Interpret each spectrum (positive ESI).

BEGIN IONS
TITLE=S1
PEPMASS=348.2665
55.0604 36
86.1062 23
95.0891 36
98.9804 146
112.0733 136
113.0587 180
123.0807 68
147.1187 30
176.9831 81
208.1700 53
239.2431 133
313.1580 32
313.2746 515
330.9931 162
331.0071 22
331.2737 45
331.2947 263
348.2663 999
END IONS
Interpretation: Ion formula probably C20H39KNO+. Another ion of the same compound would help confirm this. Elutes at 3.5 min.

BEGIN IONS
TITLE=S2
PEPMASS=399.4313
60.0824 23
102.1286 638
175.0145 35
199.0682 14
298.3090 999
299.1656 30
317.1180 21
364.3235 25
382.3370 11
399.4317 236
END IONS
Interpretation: Formula candidates: C25H55N2O+ (score 0.53, explains 63%). If right, neutral C25H54N2O, [M+H]+. If C25H55N2O+: peaks explained: 298.3090 C19H40NO+, 102.1286 C6H16N+. Elutes at 3.6 min.

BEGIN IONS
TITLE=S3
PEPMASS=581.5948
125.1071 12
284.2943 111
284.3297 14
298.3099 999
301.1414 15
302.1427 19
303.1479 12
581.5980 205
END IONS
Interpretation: Formula candidates: C37H77N2O2+ (score 0.22, explains 94%). Elutes at 3.7 min.

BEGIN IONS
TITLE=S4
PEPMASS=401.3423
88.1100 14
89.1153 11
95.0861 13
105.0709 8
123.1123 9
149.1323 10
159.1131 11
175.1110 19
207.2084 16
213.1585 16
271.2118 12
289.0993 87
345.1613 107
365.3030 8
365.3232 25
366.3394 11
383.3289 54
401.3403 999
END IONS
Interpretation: C27H45O2+; most likely C27H44O2 as [M+H]+. No structure assigned. Elutes at 3.8 min.

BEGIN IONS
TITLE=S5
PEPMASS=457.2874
289.0977 129 C16H18O3P+
345.1614 287 C20H26O3P+
401.2239 999 C24H34O3P+ (C4H8 lost)
457.2867 788 C28H42O3P+ (precursor)
END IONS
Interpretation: C28H42O3P+; most likely C28H41O3P as [M+H]+. No structure assigned. (p = 0.71). Elutes at 3.8 min.
Possible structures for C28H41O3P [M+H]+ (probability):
CC(C)(C)c1cc(C(C)(C)C)c2op(O)oc3c(C(C)(C)C)cc(C(C)(C)C)cc3c2c1: 0.27
not listed: 0.73

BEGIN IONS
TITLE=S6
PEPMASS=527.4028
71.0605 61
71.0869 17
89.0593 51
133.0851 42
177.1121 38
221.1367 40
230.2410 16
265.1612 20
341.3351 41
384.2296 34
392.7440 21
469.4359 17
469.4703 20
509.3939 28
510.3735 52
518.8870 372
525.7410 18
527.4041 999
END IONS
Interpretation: Precursor loses NH3 to 510.3735. Small ions: 89.0593 C4H9O2+, 71.0605 C3H7N2+. Elutes at 3.8 min.

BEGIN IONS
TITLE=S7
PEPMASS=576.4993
149.0230 48 C8H5O3+
205.0873 27
279.0934 27
279.1543 58
280.1624 15
297.3607 23
298.3122 999 C19H40NO+
298.3455 996 C20H44N+
516.3053 17
541.4717 10
576.4954 487 C36H66NO4+ (precursor)
END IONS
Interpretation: Composition C36H66NO4+; not identified further. A better scan would help confirm this. (p = 0.95). Elutes at 3.8 min.

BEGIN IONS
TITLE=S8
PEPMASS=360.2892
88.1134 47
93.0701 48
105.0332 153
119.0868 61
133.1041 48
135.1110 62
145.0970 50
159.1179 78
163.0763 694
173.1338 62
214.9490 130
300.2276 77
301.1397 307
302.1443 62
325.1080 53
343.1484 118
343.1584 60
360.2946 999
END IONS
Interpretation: Small ions: 145.0970 C6H13N2O2+, 93.0701 C7H9+. Elutes at 3.8 min.

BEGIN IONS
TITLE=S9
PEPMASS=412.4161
69.0713 19
71.0829 14
109.1025 34
123.1169 17
137.1316 26
151.1470 18
165.1646 25
298.3016 15
324.3217 17
325.3259 20
325.3421 17
338.3408 17
356.2287 16
359.3334 15
394.4405 18
395.3398 38
395.3857 999 C26H51O2+ (NH3 lost)
412.4173 364 C26H54NO2+ (precursor)
END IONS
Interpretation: C26H54NO2+; most likely C26H50O2 as [M+NH4]+. No structure assigned. Class: Fatty Acyls. (p = 0.79). Elutes at 3.8 min.

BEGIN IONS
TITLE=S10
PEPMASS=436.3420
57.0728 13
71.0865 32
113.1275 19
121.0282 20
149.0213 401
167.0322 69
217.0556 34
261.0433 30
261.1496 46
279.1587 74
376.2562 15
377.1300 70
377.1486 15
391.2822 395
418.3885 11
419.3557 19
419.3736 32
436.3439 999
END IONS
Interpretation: Ion formula probably C26H46NO4+. Another ion of the same compound would help confirm this. Elutes at 3.8 min.

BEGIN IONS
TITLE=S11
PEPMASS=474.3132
289.1047 44
345.1592 129 C20H26O3P+
399.9563 11
401.2231 647 C24H34O3P+ (C4H11N lost)
414.2717 12
418.2578 17
457.2888 999 C28H42O3P+ (NH3 lost)
457.3433 14
474.3137 126 C28H45NO3P+ (precursor)
END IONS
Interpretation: Ion formula probably C28H45NO3P+. Another ion of the same compound would help confirm this. (p = 0.62). Elutes at 3.8 min.

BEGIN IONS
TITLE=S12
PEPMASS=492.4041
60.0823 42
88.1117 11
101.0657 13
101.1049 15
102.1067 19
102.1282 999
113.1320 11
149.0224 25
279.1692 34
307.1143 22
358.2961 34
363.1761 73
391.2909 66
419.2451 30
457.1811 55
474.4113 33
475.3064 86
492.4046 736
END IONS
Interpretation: Ion formula probably C30H54NO4+. A better scan would help confirm this. (p = 0.80). Elutes at 3.8 min.

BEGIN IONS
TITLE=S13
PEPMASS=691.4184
301.1431 282 C18H21O4+
411.9449 12
413.2681 999
691.4205 326 C40H60NaO8+ (precursor)
END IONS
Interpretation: Composition C40H60NaO8+; not identified further. A better scan would help confirm this. (p = 0.93). Elutes at 3.8 min.

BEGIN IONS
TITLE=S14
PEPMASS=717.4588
135.0795 63 C9H11O+
149.0955 37 C10H13O+
163.1469 26
191.1426 675 C13H19O+
269.1551 14
325.2148 10
410.1704 40 C22H24N3O5+
508.2805 14
532.2474 40 C30H34N3O6+
588.3099 63 C34H42N3O6+
644.3705 215 C38H50N3O6+ (C4H11N lost)
700.4329 504 C42H58N3O6+ (NH3 lost)
715.1638 11
717.4611 999 C42H61N4O6+ (precursor)
END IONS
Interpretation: Tentatively Antioxidant TH-1790, Cc1cc(C(C)(C)C)c(O)c(C)c1Cn1c(=O)n(Cc2c(C)cc(C(C)(C)C)c(O)c2C)c(=O)n(Cc2c(C)cc(C(C)(C)C)c(O)c2C)c1=O (C42H57N3O6, [M+NH4]+). Class: Benzene and substituted derivatives. (p = 0.65). Elutes at 3.8 min.
Possible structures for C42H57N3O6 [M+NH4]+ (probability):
Antioxidant TH-1790, Cc1cc(C(C)(C)C)c(O)c(C)c1Cn1c(=O)n(Cc2c(C)cc(C(C)(C)C)c(O)c2C)c(=O)n(Cc2c(C)cc(C(C)(C)C)c(O)c2C)c1=O: 0.65
not listed: 0.35

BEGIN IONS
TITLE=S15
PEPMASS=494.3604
102.1287 21 C6H16N+
103.0891 9
103.1330 7
155.0092 25
277.2266 7
322.3481 171 C22H44N+
340.3589 105 C22H46NO+
376.3536 12
420.3264 15 C22H47NO4P+ (C3H6O2 lost)
434.2993 43
451.3031 12
476.2092 7
476.2373 11
476.3522 129 C25H51NO5P+ (H2O lost)
476.4598 8
477.3390 68
477.4096 14
494.3598 999 C25H53NO6P+ (precursor)
END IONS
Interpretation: Probably LPE O-20:1, C25H52NO6P, as [M+H]+. A better scan would help confirm this. (p = 0.82). Elutes at 3.9 min.

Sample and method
Sample origin: Mus musculus
Treatment: high-fat diet
Time: 24 weeks of age
Strain: C57BL/6
Material: dorsal root ganglia
Title: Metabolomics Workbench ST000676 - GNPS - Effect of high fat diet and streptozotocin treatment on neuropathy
